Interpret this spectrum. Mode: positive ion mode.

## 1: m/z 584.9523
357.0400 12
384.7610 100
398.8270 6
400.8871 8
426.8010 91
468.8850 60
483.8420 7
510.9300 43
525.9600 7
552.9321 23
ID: Reads as inorganic or metal-containing ion. Observed at 30.1 min.

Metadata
Species: Homo sapiens
Instrument: Orbitrap Eclipse
Preparation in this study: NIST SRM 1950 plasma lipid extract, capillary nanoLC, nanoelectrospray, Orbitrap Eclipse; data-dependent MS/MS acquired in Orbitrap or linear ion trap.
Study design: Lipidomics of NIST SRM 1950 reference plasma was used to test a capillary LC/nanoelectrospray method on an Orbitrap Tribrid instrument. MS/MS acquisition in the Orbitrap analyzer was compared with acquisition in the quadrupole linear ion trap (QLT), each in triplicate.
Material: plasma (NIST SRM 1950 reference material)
Method: MS/MS in quadrupole linear ion trap
Project: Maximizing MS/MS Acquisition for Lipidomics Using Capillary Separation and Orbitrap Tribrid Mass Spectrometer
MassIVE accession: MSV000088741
